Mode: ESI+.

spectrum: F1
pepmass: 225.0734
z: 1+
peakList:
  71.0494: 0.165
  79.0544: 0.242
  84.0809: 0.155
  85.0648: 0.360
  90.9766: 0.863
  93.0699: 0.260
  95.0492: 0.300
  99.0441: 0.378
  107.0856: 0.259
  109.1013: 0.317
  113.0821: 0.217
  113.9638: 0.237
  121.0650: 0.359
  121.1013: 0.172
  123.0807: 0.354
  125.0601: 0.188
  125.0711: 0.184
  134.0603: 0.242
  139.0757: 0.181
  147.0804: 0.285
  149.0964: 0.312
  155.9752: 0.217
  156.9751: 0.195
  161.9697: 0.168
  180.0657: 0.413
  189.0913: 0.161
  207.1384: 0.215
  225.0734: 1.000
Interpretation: Small ions: 139.0757 C8H11O2+, 125.0601 C7H9O2+, 123.0807 C8H11O+, 113.0821 C4H9N4+, 99.0441 C5H7O2+, 95.0492 C6H7O+, 93.0699 C7H9+, 85.0648 C5H9O+, 79.0544 C6H7+, 71.0494 C4H7O+. tR 2.0 min.

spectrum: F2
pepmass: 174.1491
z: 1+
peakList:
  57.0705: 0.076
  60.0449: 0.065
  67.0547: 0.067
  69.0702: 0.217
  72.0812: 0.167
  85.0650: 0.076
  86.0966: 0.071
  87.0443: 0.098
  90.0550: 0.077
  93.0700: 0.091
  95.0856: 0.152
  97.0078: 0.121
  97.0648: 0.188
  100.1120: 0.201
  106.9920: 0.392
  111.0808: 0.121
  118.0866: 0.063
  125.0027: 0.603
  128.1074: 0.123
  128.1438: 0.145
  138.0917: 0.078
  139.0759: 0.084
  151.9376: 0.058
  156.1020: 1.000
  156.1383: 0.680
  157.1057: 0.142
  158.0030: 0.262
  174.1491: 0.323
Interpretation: C9H20NO2+; most likely C9H19NO2 as [M+H]+. No structure assigned. Much of the strong signal is not assigned to this ion. tR 2.0 min.

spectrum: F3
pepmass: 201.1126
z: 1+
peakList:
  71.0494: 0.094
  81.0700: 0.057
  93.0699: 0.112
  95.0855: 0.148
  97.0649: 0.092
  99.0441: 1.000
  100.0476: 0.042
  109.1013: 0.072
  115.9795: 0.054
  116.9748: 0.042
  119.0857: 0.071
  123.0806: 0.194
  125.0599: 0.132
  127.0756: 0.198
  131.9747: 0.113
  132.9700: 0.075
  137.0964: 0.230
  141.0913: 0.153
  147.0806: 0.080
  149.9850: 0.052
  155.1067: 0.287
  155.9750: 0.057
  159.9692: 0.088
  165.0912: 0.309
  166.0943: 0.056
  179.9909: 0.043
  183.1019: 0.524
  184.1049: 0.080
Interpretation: C10H17O4+; most likely C10H16O4 as [M+H]+. No structure assigned. tR 1.8 min.
Assigned peaks: 71.0494 = C4H7O+; 81.0700 = C6H9+; 93.0699 = C7H9+; 95.0855 = C7H11+; 97.0649 = C6H9O+; 99.0441 = C5H7O2+; 109.1013 = C8H13+; 119.0857 = C9H11+; 123.0806 = C8H11O+; 125.0599 = C7H9O2+; 127.0756 = C7H11O2+; 137.0964 = C9H13O+; 141.0913 = C8H13O2+; 147.0806 = C10H11O+; 155.1067 = C9H15O2+; 165.0912 = C10H13O2+; 183.1019 = C10H15O3+
Chance of each structure for C10H16O4 [M+H]+: 31% 6,9-dioxo-decanoic acid, CC(=O)CCC(=O)CCCCC(=O)O; 69% not listed

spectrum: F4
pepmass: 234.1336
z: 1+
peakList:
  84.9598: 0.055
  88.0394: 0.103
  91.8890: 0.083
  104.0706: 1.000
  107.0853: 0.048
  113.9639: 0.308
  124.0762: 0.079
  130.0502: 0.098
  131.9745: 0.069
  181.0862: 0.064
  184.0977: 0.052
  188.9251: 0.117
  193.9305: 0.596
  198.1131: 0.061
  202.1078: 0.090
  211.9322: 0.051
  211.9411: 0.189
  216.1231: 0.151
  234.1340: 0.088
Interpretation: Tentatively Methyl pantothenate, COC(=O)CCNC(=O)C(O)C(C)(C)CO (C10H19NO5, [M+H]+). Class: Carboxylic acids and derivatives. tR 1.8 min.
Assigned peaks: 88.0394 = C3H6NO2+; 104.0706 = C4H10NO2+; 107.0853 = C8H11+; 124.0762 = C7H10NO+; 130.0502 = C5H8NO3+; 181.0862 = C10H13O3+; 184.0977 = C9H14NO3+; 198.1131 = C10H16NO3+; 202.1078 = C9H16NO4+; 216.1231 = C10H18NO4+; 234.1340 = C10H20NO5+ precursor
Chance of each structure for C10H19NO5 [M+H]+: 66% Methyl pantothenate, COC(=O)CCNC(=O)C(O)C(C)(C)CO; 34% not listed

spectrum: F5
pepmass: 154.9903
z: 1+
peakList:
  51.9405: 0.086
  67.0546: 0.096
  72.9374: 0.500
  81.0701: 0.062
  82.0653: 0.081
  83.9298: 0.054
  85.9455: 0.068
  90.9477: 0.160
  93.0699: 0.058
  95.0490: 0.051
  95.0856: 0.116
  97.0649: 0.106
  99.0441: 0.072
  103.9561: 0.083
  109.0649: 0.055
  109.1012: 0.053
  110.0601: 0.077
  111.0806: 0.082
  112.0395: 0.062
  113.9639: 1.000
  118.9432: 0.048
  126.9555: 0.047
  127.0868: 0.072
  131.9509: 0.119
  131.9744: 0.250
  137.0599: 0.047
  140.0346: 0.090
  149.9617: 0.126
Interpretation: Reads as inorganic or metal-containing ion. tR 1.8 min.

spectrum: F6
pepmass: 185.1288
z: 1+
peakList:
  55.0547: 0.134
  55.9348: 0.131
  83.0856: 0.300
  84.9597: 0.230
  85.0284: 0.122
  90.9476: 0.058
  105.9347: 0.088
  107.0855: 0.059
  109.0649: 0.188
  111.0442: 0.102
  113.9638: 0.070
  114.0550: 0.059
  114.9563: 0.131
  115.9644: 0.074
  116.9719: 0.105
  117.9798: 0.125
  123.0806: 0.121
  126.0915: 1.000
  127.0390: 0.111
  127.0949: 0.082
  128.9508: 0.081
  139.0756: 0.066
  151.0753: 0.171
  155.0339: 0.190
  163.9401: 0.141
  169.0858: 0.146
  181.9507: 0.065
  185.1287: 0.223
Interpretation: C9H17N2O2+; most likely C9H16N2O2 as [M+H]+. No structure assigned. A better scan would help confirm this. tR 1.9 min.
Assigned peaks: 55.0547 = C4H7+; 83.0856 = C6H11+; 85.0284 = C4H5O2+; 107.0855 = C8H11+; 109.0649 = C7H9O+; 111.0442 = C6H7O2+; 114.0550 = C5H8NO2+; 123.0806 = C8H11O+; 126.0915 = C7H12NO+; 139.0756 = C8H11O2+; 185.1287 = C9H17N2O2+ precursor

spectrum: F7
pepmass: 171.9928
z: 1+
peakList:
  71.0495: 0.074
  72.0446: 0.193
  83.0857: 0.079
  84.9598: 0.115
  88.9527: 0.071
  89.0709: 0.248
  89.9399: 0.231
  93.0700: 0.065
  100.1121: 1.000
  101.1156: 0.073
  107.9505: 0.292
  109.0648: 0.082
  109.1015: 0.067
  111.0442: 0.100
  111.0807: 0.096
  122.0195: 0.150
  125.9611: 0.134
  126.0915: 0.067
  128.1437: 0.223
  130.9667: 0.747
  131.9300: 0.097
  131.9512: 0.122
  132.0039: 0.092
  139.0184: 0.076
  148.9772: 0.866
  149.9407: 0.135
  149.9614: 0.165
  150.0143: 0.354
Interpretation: Reads as inorganic or metal-containing ion. tR 1.8 min.

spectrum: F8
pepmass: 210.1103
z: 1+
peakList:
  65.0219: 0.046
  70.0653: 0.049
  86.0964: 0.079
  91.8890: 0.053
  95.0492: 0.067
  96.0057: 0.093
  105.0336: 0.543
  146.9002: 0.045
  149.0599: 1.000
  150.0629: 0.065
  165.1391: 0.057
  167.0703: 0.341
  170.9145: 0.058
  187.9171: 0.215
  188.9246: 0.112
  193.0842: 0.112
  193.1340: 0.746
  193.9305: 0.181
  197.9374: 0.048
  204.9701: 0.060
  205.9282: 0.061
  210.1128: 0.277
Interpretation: The ion is C9H17NNaO3+. This ion alone may not settle the call. Much of the strong signal is not assigned to this ion. tR 1.8 min.

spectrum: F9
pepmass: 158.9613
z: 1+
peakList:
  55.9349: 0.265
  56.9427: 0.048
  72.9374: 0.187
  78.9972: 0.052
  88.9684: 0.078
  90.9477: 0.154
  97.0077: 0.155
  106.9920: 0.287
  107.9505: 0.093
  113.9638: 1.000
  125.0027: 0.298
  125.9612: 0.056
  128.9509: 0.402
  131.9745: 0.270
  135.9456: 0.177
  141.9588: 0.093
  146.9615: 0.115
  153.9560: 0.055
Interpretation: Reads as inorganic or metal-containing ion. tR 1.9 min.

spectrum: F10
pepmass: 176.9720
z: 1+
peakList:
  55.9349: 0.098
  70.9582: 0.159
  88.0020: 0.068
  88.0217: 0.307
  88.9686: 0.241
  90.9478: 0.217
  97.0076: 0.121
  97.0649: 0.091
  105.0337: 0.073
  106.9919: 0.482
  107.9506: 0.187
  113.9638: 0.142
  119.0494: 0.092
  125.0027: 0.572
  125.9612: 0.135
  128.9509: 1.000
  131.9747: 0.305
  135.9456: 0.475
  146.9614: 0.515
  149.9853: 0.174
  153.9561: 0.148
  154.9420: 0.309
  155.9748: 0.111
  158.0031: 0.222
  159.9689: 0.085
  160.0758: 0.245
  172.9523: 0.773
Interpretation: Reads as inorganic or metal-containing ion. tR 1.9 min.

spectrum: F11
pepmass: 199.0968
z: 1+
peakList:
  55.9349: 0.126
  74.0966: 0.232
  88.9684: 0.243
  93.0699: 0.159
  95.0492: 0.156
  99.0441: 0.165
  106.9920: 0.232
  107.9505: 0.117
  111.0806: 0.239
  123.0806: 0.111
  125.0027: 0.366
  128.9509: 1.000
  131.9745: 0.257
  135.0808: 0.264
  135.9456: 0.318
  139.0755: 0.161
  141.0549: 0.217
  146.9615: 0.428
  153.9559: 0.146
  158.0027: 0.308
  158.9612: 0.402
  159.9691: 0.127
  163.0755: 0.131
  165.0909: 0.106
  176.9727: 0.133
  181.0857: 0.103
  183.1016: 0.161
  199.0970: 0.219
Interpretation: The ion is C10H15O4+. A better scan would help confirm this. Much of the strong signal is not assigned to this ion. tR 2.0 min.

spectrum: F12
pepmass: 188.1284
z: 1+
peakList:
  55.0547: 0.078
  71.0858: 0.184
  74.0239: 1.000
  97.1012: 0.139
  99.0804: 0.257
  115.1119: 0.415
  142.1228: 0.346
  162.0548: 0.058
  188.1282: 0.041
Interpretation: Likely 2-amino-4-oxononanoic acid, CCCCCC(=O)CC(N)C(=O)O (C9H17NO3, [M+H]+). Class: Carboxylic acids and derivatives. tR 1.9 min.
Assigned peaks: 55.0547 = C4H7+; 71.0858 = C5H11+ from *CCCCC; 74.0239 = C2H4NO2+; 97.1012 = C7H13+; 99.0804 = C6H11O+ from *C(=O)CCCCC; 115.1119 = C7H15O+ from *CC(=O)CCCCC; 142.1228 = C8H16NO+; 188.1282 = C9H18NO3+ precursor
Chance of each structure for C9H17NO3 [M+H]+: 70% 2-amino-4-oxononanoic acid, CCCCCC(=O)CC(N)C(=O)O; 30% not listed

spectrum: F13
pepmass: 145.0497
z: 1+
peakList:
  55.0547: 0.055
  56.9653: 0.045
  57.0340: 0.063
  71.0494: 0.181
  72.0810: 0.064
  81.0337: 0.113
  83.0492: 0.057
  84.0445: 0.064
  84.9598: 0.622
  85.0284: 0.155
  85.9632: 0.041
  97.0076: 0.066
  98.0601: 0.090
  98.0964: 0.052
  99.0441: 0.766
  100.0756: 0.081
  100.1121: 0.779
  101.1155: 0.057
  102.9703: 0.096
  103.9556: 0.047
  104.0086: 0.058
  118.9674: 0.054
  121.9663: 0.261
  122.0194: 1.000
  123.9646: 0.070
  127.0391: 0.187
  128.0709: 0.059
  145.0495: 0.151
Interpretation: The ion is C6H9O4+. Much of the strong signal is not assigned to this ion. tR 2.0 min.

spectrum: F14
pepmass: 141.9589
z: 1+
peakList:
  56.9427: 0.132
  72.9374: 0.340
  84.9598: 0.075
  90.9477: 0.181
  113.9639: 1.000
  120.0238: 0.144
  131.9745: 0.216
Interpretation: Reads as inorganic or metal-containing ion. tR 1.7 min.

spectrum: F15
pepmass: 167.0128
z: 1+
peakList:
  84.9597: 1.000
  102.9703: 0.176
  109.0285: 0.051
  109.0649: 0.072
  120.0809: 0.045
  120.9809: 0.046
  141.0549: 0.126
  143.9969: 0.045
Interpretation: Reads as inorganic or metal-containing ion. tR 2.0 min.

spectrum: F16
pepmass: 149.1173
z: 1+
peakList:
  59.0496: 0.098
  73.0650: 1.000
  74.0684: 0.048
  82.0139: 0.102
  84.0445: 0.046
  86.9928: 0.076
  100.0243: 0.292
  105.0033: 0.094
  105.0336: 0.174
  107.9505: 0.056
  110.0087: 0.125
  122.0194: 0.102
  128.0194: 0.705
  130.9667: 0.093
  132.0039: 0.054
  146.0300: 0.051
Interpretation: C7H17O3+; most likely C7H16O3 as [M+H]+. No structure assigned. Much of the strong signal is not assigned to this ion. tR 1.9 min.

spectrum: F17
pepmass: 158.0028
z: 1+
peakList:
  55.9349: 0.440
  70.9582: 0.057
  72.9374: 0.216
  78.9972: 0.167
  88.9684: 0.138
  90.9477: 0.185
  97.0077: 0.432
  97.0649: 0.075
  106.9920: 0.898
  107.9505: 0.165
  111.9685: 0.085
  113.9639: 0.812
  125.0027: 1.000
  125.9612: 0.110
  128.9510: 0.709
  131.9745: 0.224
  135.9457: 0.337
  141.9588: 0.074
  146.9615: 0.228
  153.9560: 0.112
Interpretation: Likely iron adduct ion: FeC5H10O2+. tR 1.8 min.

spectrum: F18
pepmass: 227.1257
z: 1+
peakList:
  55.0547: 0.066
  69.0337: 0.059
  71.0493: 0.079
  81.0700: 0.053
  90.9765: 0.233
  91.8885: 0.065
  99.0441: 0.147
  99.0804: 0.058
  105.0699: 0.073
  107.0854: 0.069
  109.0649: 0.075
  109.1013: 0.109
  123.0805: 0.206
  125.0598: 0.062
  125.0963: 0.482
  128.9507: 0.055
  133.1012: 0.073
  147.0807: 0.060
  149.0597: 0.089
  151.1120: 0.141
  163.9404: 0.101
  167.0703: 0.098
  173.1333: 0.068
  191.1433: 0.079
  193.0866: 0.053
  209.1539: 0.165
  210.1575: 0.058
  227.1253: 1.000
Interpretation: Small ions: 107.0854 C8H11+, 99.0804 C6H11O+, 71.0493 C4H7O+, 55.0547 C4H7+. tR 1.9 min.

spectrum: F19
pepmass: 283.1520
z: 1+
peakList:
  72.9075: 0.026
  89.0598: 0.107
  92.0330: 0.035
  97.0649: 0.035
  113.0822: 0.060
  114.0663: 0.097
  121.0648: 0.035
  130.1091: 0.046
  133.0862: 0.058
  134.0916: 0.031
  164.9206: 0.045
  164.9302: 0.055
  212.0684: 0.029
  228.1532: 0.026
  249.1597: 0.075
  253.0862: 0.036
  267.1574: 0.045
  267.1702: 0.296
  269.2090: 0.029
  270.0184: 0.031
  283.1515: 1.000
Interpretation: Ion formula probably C13H24NaO5+. A better scan would help confirm this. tR 2.0 min.
